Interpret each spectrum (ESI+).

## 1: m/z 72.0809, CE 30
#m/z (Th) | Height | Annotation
72.0809 | 100.0 | precursor
55.0546 | 3.8 | C4H7+ (loss of NH3)
57.0576 | 1.0 | 
Result: Ion formula C4H10N+; adduct and structure open. Estimated probability 1.00. RT = 7.3 min

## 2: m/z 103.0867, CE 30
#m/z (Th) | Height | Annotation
86.0601 | 100.0 | C4H8NO+ (loss of NH3)
69.0336 | 2.5 | 
Result: [M+H]+ of C4H10N2O, probably Gabamide, NCCCC(N)=O. Estimated probability 0.79. RT = 7.3 min.
Structure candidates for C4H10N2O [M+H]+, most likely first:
Gabamide, NCCCC(N)=O 0.79
none of these 0.21

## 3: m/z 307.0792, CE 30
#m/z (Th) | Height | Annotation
307.0793 | 100.0 | precursor
185.0439 | 0.6 | C8H9O5+
207.9966 | 0.5 | 
Result: C10H20KO8+; most likely C10H20O8 as [M+K]+. No structure assigned. This ion alone may not settle the call. Estimated probability 0.83. RT = 7.5 min

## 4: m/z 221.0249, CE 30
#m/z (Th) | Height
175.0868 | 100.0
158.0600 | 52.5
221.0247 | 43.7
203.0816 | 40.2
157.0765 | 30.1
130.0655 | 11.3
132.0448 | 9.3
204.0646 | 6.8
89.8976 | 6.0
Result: Unknown. RT = 7.3 min

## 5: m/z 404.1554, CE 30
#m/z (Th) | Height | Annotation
207.0654 | 100.0 | C11H11O4+
225.0759 | 41.0 | C11H13O5+
175.0392 | 17.8 | C10H7O3+
85.0285 | 2.9 | 
147.0439 | 2.7 | 
180.0867 | 2.1 | 
Result: Tentatively Sinapic acid O-glucoside, COc1cc(C=CC(=O)O)cc(OC)c1OC1OC(CO)C(O)C(O)C1O or a related isomer (C17H22O10, [M+NH4]+). Estimated probability 0.52. RT = 7.3 min.
Structure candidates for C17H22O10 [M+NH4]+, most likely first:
Sinapic acid O-glucoside, COc1cc(C=CC(=O)O)cc(OC)c1OC1OC(CO)C(O)C(O)C1O 0.26
Sinapoylhexoside, COc1cc(C=CC(=O)OC2OC(CO)C(O)C(O)C2O)cc(OC)c1O 0.26
none of these 0.48

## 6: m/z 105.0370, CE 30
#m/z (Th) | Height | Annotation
105.0370 | 100.0 | precursor
77.0056 | 35.0 | C2H5OS+ (loss of C2H4)
62.9902 | 18.6 | CH3OS+ (loss of C3H6)
75.0264 | 1.2 | 
Result: C4H9OS+; most likely C4H8OS as [M+H]+. No structure assigned. Estimated probability 0.89. RT = 7.4 min.
Structure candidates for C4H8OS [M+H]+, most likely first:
tetrahydrothiophene 1-oxide, O=S1CCCC1 0.38
none of these 0.62

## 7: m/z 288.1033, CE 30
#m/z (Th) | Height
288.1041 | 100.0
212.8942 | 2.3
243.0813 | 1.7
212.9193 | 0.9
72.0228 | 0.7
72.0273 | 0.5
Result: Ion formula C11H23KNO3S+; adduct and structure open. This ion alone may not settle the call. RT = 7.3 min

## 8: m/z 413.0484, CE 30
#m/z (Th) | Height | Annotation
413.0483 | 100.0 | precursor
369.0583 | 10.1 | C14H18KO9+ (loss of CO2)
327.0480 | 1.1 | C12H16KO8+ (loss of C3H2O3)
164.9951 | 0.8 | C6H6KO3+
287.0164 | 0.5 | C9H12KO8+
Result: C15H18KO11+; most likely C15H18O11 as [M+K]+. No structure assigned. This ion alone may not settle the call. Estimated probability 0.89. RT = 7.4 min

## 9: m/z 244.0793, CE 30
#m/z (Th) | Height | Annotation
244.0794 | 100.0 | precursor
86.0965 | 41.7 | C5H12N+
114.1027 | 29.2 | 
156.1132 | 28.8 | 
72.0809 | 18.0 | C4H10N+
227.1869 | 17.3 | 
203.0527 | 17.0 | C6H12NaO6+ (loss of C2H3N)
226.0688 | 14.0 | C8H13NNaO5+ (loss of H2O)
185.1651 | 4.5 | 
202.1912 | 3.6 | 
131.1289 | 3.4 | 
210.1591 | 2.5 | 
61.0543 | 1.2 | 
61.0507 | 1.2 | 
89.1070 | 1.2 | 
Result: C8H15NNaO6+; most likely C8H15NO6 as [M+Na]+. No structure assigned. This scan alone may not settle the call. Estimated probability 0.73. The spectrum may be mixed. RT = 7.4 min.
Structure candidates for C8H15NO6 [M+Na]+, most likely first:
N-acetylglucosamine, CC(=O)NC1C(O)OC(CO)C(O)C1O 0.24
none of these 0.76

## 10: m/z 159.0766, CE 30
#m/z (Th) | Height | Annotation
141.0659 | 100.0 | C6H9N2O2+ (loss of H2O)
123.0553 | 63.2 | C6H7N2O+ (loss of 2 H2O)
111.0553 | 61.9 | C5H7N2O+ (loss of CH4O2)
95.0604 | 15.6 | C5H7N2+ (loss of CH2O2 + H2O)
159.0764 | 9.8 | precursor
81.0448 | 8.6 | C4H5N2+ (loss of C2H6O3)
96.0524 | 5.5 | 
142.0039 | 4.5 | 
82.0526 | 2.5 | 
106.0482 | 2.3 | 
Result: [M+H]+ of C6H10N2O3, probably 1-(1H-imidazol-4-yl)propane-1,2,3-triol, OCC(O)C(O)c1c[nH]cn1. Estimated probability 0.75. RT = 7.4 min.
Structure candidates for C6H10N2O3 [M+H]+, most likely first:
1-(1H-imidazol-4-yl)propane-1,2,3-triol, OCC(O)C(O)c1c[nH]cn1 0.75
none of these 0.25

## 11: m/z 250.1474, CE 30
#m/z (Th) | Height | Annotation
204.1418 | 100.0 | C10H22NOS+ (loss of CH2O2)
250.1468 | 26.2 | precursor
140.1434 | 21.6 | C9H18N+
186.1310 | 2.1 | 
Result: [M+H]+ of C11H23NO3S; best candidate, uncertain: (9-amino-9-carboxynonyl)-methyl-oxidosulfanium, C[S+]([O-])CCCCCCCCC(N)C(=O)O. Estimated probability 0.51. RT = 7.3 min.
Structure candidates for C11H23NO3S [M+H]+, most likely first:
(9-amino-9-carboxynonyl)-methyl-oxidosulfanium, C[S+]([O-])CCCCCCCCC(N)C(=O)O 0.51
N-hydroxyhexahomomethionine, CSCCCCCCCCC(NO)C(=O)O 0.03
none of these 0.46

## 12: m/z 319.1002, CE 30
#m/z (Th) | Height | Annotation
319.1000 | 100.0 | precursor
301.0889 | 3.9 | C11H18NaO8+ (loss of H2O)
289.0896 | 1.1 | C10H18NaO8+ (loss of CH2O)
Result: Best ion formula, uncertain: C11H20NaO9+. Estimated probability 0.65. RT = 7.5 min

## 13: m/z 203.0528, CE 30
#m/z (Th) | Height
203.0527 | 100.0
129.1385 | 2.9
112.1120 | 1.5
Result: Best ion formula, uncertain: C6H12NaO6+. This scan alone may not settle the call. RT = 7.4 min

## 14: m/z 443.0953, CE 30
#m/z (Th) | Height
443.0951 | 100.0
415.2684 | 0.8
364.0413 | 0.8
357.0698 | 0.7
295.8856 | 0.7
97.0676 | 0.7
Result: Ion formula C17H24KO11+; adduct and structure open. This ion alone may not settle the call. RT = 7.4 min

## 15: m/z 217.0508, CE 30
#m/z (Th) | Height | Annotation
217.0507 | 100.0 | precursor
171.0452 | 51.2 | C6H12NaO2S+ (loss of CH2O2)
153.0524 | 13.9 | C6H10NaO3+ (loss of CH4OS)
155.0500 | 4.6 | C6H12NaOS+ (loss of CH2O3)
143.9993 | 3.4 | 
142.9958 | 2.7 | 
161.0259 | 2.5 | C6H9O3S+ (loss of CH5NaO)
160.0218 | 2.0 | 
96.0525 | 1.5 | 
Result: Best ion formula, uncertain: C7H14NaO4S+. Estimated probability 0.57. RT = 7.4 min

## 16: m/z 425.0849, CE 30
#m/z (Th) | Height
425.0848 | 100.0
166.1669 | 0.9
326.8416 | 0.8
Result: Ion formula C17H22KO10+; adduct and structure open. This ion alone may not settle the call. RT = 7.4 min

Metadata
Source: Arabidopsis thaliana
Mass spectrometer: Thermo Q Exactive HF hybrid Orbitrap
Method: HILIC amide, positive mode
Material: plant tissue
Data set: Arabidopsis Nit1 knockout metabolomics
Accession: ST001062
